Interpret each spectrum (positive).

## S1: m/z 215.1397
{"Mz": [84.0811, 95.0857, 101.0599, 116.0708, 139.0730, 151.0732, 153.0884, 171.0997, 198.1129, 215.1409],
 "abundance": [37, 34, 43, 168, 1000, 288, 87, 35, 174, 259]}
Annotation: Precursor loses NH3 to 198.1129. C10H19N2O3+; most likely C10H18N2O3 as [M+H]+. No structure assigned. Some main peaks are unassigned, so the spectrum may be mixed. It comes off at 64 s.

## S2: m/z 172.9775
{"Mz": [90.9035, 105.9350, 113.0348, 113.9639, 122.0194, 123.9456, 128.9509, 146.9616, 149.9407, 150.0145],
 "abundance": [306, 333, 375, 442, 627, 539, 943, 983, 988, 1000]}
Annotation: Reads as inorganic or metal-containing ion. Estimated probability 0.80. It comes off at 54 s.

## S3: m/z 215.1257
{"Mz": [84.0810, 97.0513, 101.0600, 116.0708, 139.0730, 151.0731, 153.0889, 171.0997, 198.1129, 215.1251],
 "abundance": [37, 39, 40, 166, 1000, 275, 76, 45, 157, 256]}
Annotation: [M+H]+ of C7H14N6O2; a weak lead is 2-N,4-N-bis(methoxymethyl)-1,3,5-triazine-2,4,6-triamine, COCNc1nc(N)nc(NCOC)n1 or something close to it. Estimated probability 0.50. It comes off at 65 s.
Candidates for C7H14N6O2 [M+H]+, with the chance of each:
  2-N,2-N-bis(methoxymethyl)-1,3,5-triazine-2,4,6-triamine, COCN(COC)c1nc(N)nc(N)n1: 30%
  2-N,4-N-bis(methoxymethyl)-1,3,5-triazine-2,4,6-triamine, COCNc1nc(N)nc(NCOC)n1: 30%
  not listed: 40%

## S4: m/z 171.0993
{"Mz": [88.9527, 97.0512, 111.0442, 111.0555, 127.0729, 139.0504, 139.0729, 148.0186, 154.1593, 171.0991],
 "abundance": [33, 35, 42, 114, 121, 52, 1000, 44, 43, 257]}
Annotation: Precursor loses CH4O to 139.0729. C5H11N6O+; most likely C5H10N6O as [M+H]+. No structure assigned. This scan alone may not settle the call. Estimated probability 0.77. It comes off at 54 s.
Candidates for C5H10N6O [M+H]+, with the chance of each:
  2-N-(methoxymethyl)-1,3,5-triazine-2,4,6-triamine, COCNc1nc(N)nc(N)n1: 27%
  not listed: 73%

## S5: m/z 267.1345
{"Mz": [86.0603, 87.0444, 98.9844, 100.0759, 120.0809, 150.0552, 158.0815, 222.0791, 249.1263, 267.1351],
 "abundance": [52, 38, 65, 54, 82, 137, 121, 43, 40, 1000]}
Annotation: Best ion formula, uncertain: C13H19N2O4+. This scan alone may not settle the call. Estimated probability 0.79. It comes off at 67 s.

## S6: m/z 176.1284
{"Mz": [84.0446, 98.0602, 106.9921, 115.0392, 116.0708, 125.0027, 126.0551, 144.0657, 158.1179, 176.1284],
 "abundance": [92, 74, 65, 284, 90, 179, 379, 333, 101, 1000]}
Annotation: Precursor loses H2O to 158.1179. The ion is C8H18NO3+. This scan alone may not settle the call. It comes off at 69 s.

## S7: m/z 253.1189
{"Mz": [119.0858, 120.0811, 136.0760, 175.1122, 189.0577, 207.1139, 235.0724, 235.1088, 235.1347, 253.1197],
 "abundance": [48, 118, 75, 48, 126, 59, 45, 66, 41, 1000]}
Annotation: Precursor loses H2O to 235.1088, CH2O2 to 207.1139. Small ions: 136.0760 C8H10NO+, 120.0811 C8H10N+, 119.0858 C9H11+. Often a marker: 136.0760 (tyrosine immonium), 120.0811 (phenylalanine immonium); isomers are possible. No confident formula. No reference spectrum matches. It comes off at 65 s.

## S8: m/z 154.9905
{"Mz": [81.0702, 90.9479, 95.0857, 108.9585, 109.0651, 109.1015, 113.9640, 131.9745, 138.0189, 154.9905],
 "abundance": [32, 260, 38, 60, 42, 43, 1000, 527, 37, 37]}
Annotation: Reads as iron adduct ion (FeC4H7N2O+). Estimated probability 0.92. It comes off at 107 s.

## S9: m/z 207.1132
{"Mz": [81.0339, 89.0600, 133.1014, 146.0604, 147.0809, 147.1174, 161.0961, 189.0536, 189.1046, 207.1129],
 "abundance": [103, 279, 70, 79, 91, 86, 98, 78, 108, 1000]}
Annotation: C11H15N2O2+; most likely C11H14N2O2 as [M+H]+. No structure assigned. Estimated probability 0.76. It comes off at 73 s.

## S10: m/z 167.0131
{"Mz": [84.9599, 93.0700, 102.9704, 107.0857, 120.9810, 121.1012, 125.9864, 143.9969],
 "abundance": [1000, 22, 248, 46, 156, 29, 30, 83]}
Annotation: Reads as inorganic or metal-containing ion. Estimated probability 0.80. It comes off at 51 s.

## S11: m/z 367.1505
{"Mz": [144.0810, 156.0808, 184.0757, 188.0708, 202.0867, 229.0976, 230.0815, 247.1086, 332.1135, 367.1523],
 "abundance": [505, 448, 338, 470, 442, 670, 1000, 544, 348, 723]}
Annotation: Precursor loses H2O + NH3 to 332.1135. Small ions: 156.0808 C11H10N+, 144.0810 C10H10N+. Formula candidates: C17H23N2O7+ 0.93. If right, neutral C17H22N2O7, [M+H]+. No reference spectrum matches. It comes off at 90 s.

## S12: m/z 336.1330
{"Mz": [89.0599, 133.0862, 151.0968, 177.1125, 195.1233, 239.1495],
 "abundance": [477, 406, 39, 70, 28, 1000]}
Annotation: [M+NH4]+ of C10H22O9S; best candidate, uncertain: O=S(=O)(O)OCCOCCOCCOCCOCCO. Estimated probability 0.69. It comes off at 108 s.
Candidates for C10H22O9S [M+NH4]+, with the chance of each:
  O=S(=O)(O)OCCOCCOCCOCCOCCO: 69%
  not listed: 31%

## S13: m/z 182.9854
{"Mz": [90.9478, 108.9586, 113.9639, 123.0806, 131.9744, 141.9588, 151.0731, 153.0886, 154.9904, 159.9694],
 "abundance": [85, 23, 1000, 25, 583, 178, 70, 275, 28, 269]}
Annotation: Reads as iron adduct ion (FeC5H7N2O2+). This scan alone may not settle the call. Estimated probability 0.84. It comes off at 80 s.

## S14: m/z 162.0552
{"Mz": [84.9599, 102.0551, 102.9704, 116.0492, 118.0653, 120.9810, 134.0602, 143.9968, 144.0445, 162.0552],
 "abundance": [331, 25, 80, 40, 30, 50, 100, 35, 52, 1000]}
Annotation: Precursor loses H2O to 144.0445, CO to 134.0602, CH2O2 to 116.0492. Best ion formula, uncertain: C9H8NO2+. It comes off at 84 s.

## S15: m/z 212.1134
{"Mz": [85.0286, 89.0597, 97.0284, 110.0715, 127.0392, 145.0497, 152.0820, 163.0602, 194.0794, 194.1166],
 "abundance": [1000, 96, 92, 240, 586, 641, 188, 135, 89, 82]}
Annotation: [M+NH4]+ of C7H14O6; a weak lead is Methyl beta-galactoside, COC1OC(CO)C(O)C(O)C1O or something close to it. Estimated probability 0.56. It comes off at 53 s.
Candidates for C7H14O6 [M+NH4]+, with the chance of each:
  Methyl beta-galactoside, COC1OC(CO)C(O)C(O)C1O: 13%
  not listed: 87%

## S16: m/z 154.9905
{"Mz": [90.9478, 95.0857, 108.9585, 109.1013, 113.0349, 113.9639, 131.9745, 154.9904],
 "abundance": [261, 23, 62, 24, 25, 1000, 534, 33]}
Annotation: Reads as iron adduct ion (FeC4H7N2O+). Estimated probability 0.92. It comes off at 61 s.

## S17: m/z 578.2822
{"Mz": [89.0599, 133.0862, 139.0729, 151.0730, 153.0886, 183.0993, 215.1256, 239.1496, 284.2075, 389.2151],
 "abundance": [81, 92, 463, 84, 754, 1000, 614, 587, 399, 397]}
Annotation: Small ions: 89.0599 C4H9O2+. No confident formula. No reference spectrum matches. It comes off at 110 s.

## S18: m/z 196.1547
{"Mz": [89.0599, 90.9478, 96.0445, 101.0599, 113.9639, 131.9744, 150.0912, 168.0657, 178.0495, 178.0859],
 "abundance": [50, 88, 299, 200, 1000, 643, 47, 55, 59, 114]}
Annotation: Reads as inorganic or metal-containing ion. This scan alone may not settle the call. Estimated probability 0.78. It comes off at 59 s.

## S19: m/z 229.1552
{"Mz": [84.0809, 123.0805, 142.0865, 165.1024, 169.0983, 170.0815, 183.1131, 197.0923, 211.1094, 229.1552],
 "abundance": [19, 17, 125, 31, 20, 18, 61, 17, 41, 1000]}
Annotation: Precursor loses C2H6O to 183.1131, C3H9N to 170.0815. C11H21N2O3+; most likely C11H20N2O3 as [M+H]+. No structure assigned. This scan alone may not settle the call. Estimated probability 0.77. It comes off at 59 s.

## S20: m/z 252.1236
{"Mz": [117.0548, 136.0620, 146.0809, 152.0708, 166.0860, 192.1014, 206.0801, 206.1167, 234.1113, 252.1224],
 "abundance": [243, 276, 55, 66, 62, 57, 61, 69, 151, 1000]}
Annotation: Precursor loses C2H4O2 to 192.1014. The ion is C13H18NO4+. It comes off at 79 s.

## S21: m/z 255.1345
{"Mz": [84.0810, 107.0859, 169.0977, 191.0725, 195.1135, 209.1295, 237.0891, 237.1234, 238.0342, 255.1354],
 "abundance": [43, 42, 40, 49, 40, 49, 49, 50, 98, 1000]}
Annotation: Precursor loses H2O to 237.1234, CH2O2 to 209.1295, C2H4O2 to 195.1135. Best ion formula, uncertain: C12H19N2O4+. This spectrum alone may not be enough to confirm it. Estimated probability 0.68. It comes off at 74 s.
Candidates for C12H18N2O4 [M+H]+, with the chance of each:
  pyrraline, NC(CCCCn1c(C=O)ccc1CO)C(=O)O: 15%
  not listed: 85%

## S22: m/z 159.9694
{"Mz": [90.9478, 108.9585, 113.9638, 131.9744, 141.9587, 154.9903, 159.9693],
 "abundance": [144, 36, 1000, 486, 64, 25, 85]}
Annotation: Reads as inorganic or metal-containing ion. Estimated probability 0.80. It comes off at 51 s.

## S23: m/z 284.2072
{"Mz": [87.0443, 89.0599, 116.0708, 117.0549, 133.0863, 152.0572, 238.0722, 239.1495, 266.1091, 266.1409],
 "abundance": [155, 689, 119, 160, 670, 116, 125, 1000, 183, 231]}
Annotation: Precursor loses C2H7N to 239.1495. C12H30NO6+; most likely C12H26O6 as [M+NH4]+. No structure assigned. Likely class: Organooxygen compounds. This scan alone may not settle the call. Estimated probability 0.86. It comes off at 69 s.
Candidates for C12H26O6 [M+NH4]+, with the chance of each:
  3,6,9,12,15-Pentaoxaheptadecan-1-ol, CCOCCOCCOCCOCCOCCO: 49%
  not listed: 51%

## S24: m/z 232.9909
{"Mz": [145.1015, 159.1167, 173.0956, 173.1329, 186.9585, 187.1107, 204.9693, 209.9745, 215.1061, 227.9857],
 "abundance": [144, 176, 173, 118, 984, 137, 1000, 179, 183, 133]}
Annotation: Reads as inorganic or metal-containing ion. Estimated probability 0.80. It comes off at 47 s.

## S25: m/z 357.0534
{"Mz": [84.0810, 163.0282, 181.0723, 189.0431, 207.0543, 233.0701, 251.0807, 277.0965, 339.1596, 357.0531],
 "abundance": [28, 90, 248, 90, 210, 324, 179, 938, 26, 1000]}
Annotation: Precursor loses SO3 to 277.0965. No confident formula. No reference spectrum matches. It comes off at 110 s.

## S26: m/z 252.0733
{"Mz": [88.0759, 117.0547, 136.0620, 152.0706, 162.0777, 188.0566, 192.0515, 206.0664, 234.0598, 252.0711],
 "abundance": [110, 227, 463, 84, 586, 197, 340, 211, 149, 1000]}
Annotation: Precursor loses C2H4O2 to 192.0515, CH2O2 + H2O to 188.0566. Small ions: 162.0777 C7H8N5+, 136.0620 C5H6N5+, 117.0547 C5H9O3+, 88.0759 C4H10NO+. Often a marker: 136.0620 (protonated adenine); isomers are possible. Formula candidates: C9H10N5O4+ 0.89. If right, neutral C9H9N5O4, [M+H]+. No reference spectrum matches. It comes off at 58 s.

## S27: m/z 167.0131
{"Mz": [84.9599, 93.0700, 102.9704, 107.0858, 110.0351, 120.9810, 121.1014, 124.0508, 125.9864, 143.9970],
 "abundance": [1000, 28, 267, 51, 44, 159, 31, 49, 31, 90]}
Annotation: Reads as inorganic or metal-containing ion. Estimated probability 0.80. It comes off at 75 s.

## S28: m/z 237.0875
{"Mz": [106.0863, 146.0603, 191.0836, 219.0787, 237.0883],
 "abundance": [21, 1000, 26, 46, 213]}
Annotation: The ion is C11H13N2O4+. This scan alone may not settle the call. Estimated probability 0.96. It comes off at 59 s.
Candidates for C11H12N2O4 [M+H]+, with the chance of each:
  3-(3-hydroxy-2-oxo-2,3-dihydro-1H-indol-3-yl)-alanine, NC(CC1(O)C(=O)Nc2ccccc21)C(=O)O: 31%
  O=C(O)C(Cc1c[nH]c2ccc(O)cc12)NO: 5%
  Formylkynurenine, NC(CC(=O)c1ccccc1NC=O)C(=O)O: 4%
  not listed: 60%

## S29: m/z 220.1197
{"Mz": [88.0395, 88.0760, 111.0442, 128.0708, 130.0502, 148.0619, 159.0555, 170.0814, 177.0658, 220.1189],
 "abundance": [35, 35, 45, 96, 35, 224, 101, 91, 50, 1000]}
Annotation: Best ion formula, uncertain: C10H14N5O+. This scan alone may not settle the call. It comes off at 55 s.

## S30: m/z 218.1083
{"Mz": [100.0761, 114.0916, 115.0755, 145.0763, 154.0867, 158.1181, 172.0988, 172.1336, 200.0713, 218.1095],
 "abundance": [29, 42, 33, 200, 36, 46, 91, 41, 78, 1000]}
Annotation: Small ions: 172.1336 C9H18NO2+, 158.1181 C8H16NO2+. No confident formula. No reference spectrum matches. It comes off at 96 s.

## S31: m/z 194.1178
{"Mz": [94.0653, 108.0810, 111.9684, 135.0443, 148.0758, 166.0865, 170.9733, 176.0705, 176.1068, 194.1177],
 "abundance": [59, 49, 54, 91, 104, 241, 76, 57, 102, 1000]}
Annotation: Precursor loses H2O to 176.1068, C2H4 to 166.0865, C2H6O to 148.0758, C3H9N to 135.0443. C11H16NO2+; most likely C11H15NO2 as [M+H]+. No structure assigned. Estimated probability 0.78. It comes off at 76 s.

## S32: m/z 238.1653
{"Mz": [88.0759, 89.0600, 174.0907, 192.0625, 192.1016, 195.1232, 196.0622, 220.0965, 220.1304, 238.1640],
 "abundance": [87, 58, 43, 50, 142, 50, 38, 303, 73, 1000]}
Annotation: Best ion formula, uncertain: C10H24NO5+. It comes off at 76 s.

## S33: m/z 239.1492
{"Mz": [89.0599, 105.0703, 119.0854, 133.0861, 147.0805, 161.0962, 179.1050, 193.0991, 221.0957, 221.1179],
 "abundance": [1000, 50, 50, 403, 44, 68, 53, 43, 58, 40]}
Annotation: Small ions: 89.0599 C4H9O2+. Often a marker: 89.0599 (polyethylene glycol unit); isomers are possible. Formula candidates: C10H23O6+ 0.63. If right, neutral C10H22O6, [M+H]+. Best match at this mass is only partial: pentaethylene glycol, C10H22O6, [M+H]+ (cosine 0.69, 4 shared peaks). It comes off at 93 s.

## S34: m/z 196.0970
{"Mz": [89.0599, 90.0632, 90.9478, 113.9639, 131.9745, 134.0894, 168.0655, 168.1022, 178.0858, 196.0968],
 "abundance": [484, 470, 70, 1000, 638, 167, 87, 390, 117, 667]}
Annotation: Precursor loses H2O to 178.0858, CO to 168.1022. Best ion formula, uncertain: C10H14NO3+. Some main peaks are unassigned, so the spectrum may be mixed. It comes off at 78 s.

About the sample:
Source given for the study: environmental samples
MS platform: Q Exactive
Sample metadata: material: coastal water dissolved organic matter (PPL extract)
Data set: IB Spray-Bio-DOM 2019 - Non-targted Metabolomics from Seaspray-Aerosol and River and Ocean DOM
